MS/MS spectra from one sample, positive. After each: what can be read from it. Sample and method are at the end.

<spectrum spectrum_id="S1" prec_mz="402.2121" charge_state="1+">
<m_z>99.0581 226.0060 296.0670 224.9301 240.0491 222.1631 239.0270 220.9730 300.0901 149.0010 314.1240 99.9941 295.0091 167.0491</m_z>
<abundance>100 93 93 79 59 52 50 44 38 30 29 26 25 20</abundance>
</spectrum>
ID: Likely siloxane background ion. This scan alone may not settle the call. RT 5.7 min.

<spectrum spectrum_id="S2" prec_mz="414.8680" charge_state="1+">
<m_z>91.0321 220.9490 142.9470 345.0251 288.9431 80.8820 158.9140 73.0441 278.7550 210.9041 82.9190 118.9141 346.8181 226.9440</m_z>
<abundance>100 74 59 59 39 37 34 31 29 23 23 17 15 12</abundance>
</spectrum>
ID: Likely inorganic or metal-containing ion. RT 5.8 min.

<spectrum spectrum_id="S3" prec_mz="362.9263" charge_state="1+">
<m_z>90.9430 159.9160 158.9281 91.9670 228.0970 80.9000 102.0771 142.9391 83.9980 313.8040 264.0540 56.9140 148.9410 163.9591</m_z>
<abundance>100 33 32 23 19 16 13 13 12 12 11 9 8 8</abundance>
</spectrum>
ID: Probably not a sample metabolite as such: salt cluster ion, C5H5O10Na6+. This scan alone may not settle the call. RT 5.8 min.

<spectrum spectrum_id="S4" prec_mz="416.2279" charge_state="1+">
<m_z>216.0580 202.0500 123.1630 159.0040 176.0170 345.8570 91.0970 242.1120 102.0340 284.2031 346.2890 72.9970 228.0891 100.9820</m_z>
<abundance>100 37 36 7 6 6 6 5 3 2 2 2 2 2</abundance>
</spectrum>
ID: Tentative composition C20H34NO8+. This scan alone may not settle the call. RT 5.8 min.

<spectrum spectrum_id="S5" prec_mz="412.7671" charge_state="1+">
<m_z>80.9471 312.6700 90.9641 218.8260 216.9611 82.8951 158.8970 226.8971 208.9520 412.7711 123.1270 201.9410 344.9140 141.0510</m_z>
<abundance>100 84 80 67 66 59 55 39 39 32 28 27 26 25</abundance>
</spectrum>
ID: Likely inorganic or metal-containing ion. RT 5.8 min.

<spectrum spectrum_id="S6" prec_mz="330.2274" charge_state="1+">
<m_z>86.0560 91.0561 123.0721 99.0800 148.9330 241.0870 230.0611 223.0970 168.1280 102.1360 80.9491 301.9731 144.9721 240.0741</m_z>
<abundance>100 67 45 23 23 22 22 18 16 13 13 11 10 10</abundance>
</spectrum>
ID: Tentative composition C17H32NO5+. Some main peaks are unassigned, so the spectrum may be mixed. RT 5.7 min.

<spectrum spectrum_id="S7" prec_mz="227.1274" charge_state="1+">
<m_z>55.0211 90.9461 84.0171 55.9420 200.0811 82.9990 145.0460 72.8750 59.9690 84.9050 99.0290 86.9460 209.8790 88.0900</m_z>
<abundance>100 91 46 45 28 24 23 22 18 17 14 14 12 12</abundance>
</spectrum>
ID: Tentative composition C12H19O4+. This scan alone may not settle the call. Some main peaks are unassigned, so the spectrum may be mixed. RT 5.7 min.

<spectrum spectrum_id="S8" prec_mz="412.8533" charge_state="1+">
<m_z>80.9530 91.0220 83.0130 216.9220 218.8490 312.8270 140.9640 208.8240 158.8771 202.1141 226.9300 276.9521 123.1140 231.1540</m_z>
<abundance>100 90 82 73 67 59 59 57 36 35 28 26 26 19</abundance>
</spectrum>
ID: Likely inorganic or metal-containing ion. RT 5.8 min.

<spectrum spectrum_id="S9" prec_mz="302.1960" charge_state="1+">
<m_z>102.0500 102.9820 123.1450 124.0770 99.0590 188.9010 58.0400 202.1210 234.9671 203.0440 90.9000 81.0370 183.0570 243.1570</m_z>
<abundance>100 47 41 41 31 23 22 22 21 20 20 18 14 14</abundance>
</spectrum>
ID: Tentative composition C15H28NO5+. Some main peaks are unassigned, so the spectrum may be mixed. RT 5.7 min.

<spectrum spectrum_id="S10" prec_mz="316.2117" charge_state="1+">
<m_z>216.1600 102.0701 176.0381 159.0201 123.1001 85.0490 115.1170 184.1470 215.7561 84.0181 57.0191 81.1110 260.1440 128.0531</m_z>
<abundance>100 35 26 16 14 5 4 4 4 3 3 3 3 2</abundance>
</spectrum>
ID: Ion formula C16H30NO5+; adduct and structure open. This scan alone may not settle the call. RT 5.8 min.

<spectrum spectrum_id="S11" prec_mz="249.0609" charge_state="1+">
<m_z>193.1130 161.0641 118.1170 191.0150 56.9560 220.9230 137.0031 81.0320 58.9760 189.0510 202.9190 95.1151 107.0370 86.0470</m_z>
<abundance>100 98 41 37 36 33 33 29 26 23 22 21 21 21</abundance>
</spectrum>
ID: Unassigned. RT 5.8 min.

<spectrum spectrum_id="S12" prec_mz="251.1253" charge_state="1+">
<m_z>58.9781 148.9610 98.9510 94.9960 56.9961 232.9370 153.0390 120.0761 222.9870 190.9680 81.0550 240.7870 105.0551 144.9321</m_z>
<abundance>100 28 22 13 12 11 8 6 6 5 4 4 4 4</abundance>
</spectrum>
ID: Tentative composition C12H20NaO4+. Some main peaks are unassigned, so the spectrum may be mixed. RT 5.8 min.

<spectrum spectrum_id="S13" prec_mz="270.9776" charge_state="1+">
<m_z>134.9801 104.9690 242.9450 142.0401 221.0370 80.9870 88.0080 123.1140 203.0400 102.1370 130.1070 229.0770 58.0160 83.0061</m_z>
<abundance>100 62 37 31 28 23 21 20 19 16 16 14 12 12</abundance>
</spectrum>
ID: Losses from the precursor: C2H4 to 242.9450. RT 5.7 min.

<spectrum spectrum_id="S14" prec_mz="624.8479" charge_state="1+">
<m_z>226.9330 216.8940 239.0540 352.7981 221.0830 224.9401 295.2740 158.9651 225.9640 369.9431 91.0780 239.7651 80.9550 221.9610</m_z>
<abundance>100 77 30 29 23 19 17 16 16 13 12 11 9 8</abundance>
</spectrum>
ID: Likely inorganic or metal-containing ion. RT 5.8 min.

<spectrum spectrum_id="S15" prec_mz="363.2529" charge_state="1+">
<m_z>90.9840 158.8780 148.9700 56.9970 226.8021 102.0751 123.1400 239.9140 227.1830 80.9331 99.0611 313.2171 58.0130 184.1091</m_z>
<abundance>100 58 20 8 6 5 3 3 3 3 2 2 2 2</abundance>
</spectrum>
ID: Tentative composition C22H35O4+. This scan alone may not settle the call. Some main peaks are unassigned, so the spectrum may be mixed. RT 5.7 min.

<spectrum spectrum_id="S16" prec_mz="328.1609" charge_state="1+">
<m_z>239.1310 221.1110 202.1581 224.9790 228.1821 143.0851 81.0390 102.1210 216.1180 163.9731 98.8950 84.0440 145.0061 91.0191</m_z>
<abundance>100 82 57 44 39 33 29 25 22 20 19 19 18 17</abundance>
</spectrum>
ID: No confident match or formula. RT 5.7 min.

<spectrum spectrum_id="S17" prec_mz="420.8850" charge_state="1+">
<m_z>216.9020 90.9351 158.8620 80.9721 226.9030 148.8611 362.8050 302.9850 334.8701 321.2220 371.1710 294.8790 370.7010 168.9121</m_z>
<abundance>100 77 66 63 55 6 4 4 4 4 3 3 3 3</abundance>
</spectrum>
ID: Likely inorganic or metal-containing ion. RT 5.8 min.

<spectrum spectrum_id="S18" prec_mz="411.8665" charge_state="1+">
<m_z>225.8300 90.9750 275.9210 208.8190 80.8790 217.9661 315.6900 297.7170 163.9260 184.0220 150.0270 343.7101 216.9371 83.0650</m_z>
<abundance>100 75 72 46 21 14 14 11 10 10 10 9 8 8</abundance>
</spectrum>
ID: Likely inorganic or metal-containing ion. RT 5.8 min.

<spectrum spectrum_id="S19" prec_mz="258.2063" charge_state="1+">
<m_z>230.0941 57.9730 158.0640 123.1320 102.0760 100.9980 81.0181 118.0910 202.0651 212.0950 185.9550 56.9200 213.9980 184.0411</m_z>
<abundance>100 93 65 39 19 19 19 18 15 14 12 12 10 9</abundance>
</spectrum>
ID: Tentative composition C14H28NO3+. Some main peaks are unassigned, so the spectrum may be mixed. RT 5.8 min.

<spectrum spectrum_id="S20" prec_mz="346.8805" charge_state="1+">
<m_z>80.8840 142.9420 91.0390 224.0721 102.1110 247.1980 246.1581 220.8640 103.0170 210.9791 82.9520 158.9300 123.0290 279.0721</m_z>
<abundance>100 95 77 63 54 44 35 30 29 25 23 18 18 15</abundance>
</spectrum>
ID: Likely inorganic or metal-containing ion. This scan alone may not settle the call. RT 5.7 min.

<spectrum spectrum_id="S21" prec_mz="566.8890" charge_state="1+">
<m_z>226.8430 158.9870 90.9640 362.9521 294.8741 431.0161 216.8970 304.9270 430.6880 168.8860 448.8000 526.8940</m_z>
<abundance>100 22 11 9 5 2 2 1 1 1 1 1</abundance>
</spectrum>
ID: Likely inorganic or metal-containing ion. RT 5.8 min.

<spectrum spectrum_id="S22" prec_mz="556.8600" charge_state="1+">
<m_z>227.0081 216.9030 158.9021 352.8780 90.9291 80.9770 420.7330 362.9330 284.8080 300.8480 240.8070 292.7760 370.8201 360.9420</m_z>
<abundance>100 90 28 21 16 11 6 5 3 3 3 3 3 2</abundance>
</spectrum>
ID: Likely inorganic or metal-containing ion. RT 5.7 min.

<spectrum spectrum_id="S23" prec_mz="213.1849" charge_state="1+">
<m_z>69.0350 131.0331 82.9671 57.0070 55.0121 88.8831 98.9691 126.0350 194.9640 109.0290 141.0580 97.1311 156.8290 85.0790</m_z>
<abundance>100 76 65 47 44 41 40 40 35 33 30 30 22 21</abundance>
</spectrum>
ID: Tentative composition C13H25O2+. Some main peaks are unassigned, so the spectrum may be mixed. RT 5.8 min.

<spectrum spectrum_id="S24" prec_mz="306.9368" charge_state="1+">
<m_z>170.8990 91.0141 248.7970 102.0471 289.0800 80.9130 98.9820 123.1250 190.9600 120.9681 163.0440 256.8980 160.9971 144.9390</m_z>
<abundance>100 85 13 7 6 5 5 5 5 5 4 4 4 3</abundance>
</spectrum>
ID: Likely inorganic or metal-containing ion. This scan alone may not settle the call. RT 5.8 min.

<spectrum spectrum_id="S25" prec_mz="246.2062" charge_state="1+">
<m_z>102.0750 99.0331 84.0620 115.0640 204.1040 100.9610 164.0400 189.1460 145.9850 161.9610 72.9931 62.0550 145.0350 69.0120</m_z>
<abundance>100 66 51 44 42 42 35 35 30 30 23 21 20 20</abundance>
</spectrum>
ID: Tentative composition C13H28NO3+. Some main peaks are unassigned, so the spectrum may be mixed. RT 5.8 min.

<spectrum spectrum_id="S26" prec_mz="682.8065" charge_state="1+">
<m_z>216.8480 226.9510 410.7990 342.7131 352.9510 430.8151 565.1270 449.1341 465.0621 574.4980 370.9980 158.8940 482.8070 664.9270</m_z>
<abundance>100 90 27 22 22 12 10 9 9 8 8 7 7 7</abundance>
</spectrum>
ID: Likely inorganic or metal-containing ion. RT 5.8 min.

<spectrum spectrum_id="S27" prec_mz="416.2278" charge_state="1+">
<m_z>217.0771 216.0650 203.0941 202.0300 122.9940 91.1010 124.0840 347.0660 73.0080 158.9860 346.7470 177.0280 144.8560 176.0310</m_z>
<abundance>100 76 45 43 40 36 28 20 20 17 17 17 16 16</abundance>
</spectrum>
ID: Tentative composition C20H34NO8+. This scan alone may not settle the call. Some main peaks are unassigned, so the spectrum may be mixed. RT 5.8 min.

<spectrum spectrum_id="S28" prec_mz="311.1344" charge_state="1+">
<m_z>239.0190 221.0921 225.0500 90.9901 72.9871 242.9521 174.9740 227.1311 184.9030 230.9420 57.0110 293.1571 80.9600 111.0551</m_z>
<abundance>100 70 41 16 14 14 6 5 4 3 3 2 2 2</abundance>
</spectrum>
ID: Likely siloxane background ion. This scan alone may not settle the call. RT 5.8 min.

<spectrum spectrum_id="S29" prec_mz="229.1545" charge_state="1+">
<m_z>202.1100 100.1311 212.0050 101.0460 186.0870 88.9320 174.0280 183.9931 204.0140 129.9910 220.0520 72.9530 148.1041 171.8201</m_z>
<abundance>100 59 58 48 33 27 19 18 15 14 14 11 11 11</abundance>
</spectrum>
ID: Tentative composition C11H21N2O3+. This scan alone may not settle the call. Some main peaks are unassigned, so the spectrum may be mixed. RT 5.7 min.

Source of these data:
Source: Homo sapiens
Instrument: Orbitrap Eclipse
Run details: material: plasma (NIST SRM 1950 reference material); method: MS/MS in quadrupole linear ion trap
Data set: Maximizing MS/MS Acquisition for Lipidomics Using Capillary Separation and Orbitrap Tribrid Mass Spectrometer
Keywords: lipidomics, nanoLC, tribrid instrument
MassIVE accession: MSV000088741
